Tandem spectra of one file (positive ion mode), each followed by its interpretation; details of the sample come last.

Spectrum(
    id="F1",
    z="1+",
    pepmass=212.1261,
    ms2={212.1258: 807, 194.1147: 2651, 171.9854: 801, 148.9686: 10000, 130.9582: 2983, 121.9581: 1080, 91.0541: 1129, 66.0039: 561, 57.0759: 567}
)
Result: Neutral losses: H2O to 194.1147. Eluted at 601 s.

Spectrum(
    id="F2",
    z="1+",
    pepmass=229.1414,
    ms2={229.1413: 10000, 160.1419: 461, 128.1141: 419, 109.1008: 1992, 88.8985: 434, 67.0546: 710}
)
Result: No confident match or formula. Eluted at 606 s.

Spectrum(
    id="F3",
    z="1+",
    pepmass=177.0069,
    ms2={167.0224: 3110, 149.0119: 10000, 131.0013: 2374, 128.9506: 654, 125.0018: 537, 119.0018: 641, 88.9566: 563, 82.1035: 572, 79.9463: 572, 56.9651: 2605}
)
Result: Likely calcium adduct ion: CaC4H9O5+. Eluted at 570 s.

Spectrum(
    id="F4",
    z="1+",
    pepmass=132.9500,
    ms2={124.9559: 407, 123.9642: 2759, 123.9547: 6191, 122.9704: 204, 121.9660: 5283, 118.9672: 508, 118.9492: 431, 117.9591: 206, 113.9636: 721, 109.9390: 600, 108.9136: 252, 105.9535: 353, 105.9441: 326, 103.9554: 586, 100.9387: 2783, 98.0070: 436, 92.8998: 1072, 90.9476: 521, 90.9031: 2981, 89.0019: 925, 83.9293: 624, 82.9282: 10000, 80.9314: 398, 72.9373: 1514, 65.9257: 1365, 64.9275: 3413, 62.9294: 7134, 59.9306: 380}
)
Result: Likely inorganic or metal-containing ion. Eluted at 362 s.

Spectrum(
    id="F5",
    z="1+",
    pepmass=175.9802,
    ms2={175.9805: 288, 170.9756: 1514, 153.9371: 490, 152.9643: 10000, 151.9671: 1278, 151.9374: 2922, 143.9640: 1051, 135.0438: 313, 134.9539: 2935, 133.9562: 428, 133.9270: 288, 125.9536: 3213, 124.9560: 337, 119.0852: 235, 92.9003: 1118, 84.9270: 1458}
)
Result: Likely inorganic or metal-containing ion. Eluted at 134 s.

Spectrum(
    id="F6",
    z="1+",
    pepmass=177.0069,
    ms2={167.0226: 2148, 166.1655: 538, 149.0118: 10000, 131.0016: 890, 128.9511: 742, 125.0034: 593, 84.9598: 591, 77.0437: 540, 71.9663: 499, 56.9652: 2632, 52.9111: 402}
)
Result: Likely calcium adduct ion: CaC4H9O5+. Eluted at 495 s.

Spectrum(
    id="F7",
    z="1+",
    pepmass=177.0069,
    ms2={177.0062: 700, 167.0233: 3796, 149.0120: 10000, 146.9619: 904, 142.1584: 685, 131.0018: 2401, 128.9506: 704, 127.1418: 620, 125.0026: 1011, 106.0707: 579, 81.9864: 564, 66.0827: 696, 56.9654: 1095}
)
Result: Likely calcium adduct ion: CaC4H9O5+. Eluted at 17 s.

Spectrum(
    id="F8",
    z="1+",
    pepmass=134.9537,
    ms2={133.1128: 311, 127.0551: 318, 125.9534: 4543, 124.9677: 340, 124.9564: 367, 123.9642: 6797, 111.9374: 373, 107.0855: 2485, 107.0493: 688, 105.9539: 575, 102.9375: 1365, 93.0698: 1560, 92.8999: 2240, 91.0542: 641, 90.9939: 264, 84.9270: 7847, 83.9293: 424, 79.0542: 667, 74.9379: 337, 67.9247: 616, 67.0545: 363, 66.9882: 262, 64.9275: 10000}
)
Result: Likely inorganic or metal-containing ion. Eluted at 132 s.

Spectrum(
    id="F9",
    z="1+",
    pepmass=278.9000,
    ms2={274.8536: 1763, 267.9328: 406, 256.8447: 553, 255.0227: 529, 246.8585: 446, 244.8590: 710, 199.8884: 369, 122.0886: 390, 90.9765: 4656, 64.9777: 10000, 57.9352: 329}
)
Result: Likely inorganic or metal-containing ion. Eluted at 359 s.

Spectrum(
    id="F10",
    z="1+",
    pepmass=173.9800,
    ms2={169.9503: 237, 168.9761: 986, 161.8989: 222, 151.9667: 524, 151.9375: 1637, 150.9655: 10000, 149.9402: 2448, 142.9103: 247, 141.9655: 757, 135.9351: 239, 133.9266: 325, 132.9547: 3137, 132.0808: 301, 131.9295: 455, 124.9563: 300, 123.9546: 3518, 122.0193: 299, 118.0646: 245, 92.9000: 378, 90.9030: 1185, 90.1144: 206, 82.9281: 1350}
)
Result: Likely inorganic or metal-containing ion. Eluted at 608 s.

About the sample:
Mass spectrometer: Q Exactive
Run type: blank
Method: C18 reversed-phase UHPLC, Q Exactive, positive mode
Dataset: SEED - Rat Cecum
Repository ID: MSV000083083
